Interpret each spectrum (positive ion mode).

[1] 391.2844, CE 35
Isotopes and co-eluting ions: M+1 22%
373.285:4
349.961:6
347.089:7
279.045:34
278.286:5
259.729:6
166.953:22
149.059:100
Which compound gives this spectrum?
Best ion formula, uncertain: C24H39O4+. Estimated probability 0.54. Observed at 31 s.

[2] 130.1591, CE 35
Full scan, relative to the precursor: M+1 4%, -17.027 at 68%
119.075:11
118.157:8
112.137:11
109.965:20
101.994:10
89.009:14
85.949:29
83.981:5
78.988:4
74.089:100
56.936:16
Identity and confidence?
Best ion formula, uncertain: C8H20N+. Much of the strong signal is not assigned to this ion. Observed at 270 s.

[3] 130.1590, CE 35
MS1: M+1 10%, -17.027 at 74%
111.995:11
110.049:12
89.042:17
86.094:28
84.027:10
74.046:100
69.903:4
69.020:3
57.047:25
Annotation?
Best ion formula, uncertain: C8H20N+. Much of the strong signal is not assigned to this ion. Observed at 332 s.

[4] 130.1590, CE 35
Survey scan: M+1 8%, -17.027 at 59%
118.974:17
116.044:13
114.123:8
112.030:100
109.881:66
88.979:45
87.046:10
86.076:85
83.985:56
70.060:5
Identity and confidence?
Best ion formula, uncertain: C8H20N+. Much of the strong signal is not assigned to this ion. Observed at 379 s.

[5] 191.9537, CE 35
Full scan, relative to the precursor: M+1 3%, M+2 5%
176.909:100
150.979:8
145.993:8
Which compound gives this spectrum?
Reads as inorganic or metal-containing ion. Estimated probability 0.65. Observed at 393 s.

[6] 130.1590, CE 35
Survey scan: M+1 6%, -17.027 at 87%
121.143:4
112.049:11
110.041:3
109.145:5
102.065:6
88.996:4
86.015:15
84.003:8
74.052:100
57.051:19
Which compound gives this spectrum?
Best ion formula, uncertain: C8H20N+. Much of the strong signal is not assigned to this ion. Observed at 408 s.

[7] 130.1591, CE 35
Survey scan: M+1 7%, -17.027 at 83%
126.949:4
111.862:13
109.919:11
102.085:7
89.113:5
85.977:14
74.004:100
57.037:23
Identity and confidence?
Best ion formula, uncertain: C8H20N+. Much of the strong signal is not assigned to this ion. Observed at 478 s.

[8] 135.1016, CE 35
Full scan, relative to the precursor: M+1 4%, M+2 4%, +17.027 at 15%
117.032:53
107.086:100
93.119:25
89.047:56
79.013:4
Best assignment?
Best ion formula, uncertain: C6H15O3+. Much of the strong signal is not assigned to this ion. Observed at 540 s.

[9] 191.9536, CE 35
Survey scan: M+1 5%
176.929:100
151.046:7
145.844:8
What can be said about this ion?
Reads as inorganic or metal-containing ion. Estimated probability 0.65. Observed at 698 s.

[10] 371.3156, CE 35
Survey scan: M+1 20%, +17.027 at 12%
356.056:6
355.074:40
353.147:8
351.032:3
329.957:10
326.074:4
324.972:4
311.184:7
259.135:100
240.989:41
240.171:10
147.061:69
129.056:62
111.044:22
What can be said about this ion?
Best ion formula, uncertain: C22H43O4+. Much of the strong signal is not assigned to this ion. Observed at 941 s.

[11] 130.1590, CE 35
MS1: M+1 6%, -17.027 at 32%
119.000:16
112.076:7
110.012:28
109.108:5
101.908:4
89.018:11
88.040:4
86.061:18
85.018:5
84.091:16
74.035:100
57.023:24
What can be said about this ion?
Best ion formula, uncertain: C8H20N+. Much of the strong signal is not assigned to this ion. Observed at 972 s.

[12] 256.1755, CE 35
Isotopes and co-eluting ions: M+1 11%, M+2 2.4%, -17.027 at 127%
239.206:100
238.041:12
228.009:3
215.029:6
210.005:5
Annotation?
Ion formula C10H26NO6+; adduct and structure open. This ion alone may not settle the call. Much of the strong signal is not assigned to this ion. Observed at 993 s.

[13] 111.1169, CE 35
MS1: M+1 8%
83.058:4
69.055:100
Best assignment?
Best ion formula, uncertain: C8H15+. This ion alone may not settle the call. Much of the strong signal is not assigned to this ion. Observed at 1288 s.

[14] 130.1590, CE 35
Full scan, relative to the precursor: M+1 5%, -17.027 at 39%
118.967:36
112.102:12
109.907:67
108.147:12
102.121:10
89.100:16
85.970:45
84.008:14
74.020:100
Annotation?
Best ion formula, uncertain: C8H20N+. Much of the strong signal is not assigned to this ion. Observed at 1572 s.

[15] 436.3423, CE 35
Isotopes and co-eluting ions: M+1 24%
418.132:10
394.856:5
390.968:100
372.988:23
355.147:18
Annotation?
Best ion formula, uncertain: C26H46NO4+. Much of the strong signal is not assigned to this ion. Observed at 1686 s.

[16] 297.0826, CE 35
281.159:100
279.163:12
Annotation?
Reads as siloxane background ion. This scan alone may not settle the call. Estimated probability 0.93. Observed at 1821 s.

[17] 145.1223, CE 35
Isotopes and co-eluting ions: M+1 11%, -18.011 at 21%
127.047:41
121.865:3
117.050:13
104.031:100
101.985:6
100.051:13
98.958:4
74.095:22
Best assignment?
Best ion formula, uncertain: C8H17O2+. Much of the strong signal is not assigned to this ion. Observed at 1875 s.

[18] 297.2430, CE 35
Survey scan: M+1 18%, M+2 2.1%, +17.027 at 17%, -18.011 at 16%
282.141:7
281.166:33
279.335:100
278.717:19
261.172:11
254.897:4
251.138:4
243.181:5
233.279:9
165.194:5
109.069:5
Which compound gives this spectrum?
Best ion formula, uncertain: C18H33O3+. This scan alone may not settle the call. Much of the strong signal is not assigned to this ion. Observed at 2735 s.

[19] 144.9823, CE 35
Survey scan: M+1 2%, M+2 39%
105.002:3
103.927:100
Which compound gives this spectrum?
Reads as inorganic or metal-containing ion. Estimated probability 0.65. Observed at 2986 s.

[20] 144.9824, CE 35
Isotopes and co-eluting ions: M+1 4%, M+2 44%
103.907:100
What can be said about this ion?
Reads as inorganic or metal-containing ion. Estimated probability 0.65. Observed at 3065 s.

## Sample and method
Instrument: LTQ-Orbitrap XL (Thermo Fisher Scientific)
Sample metadata: blank injection
Study: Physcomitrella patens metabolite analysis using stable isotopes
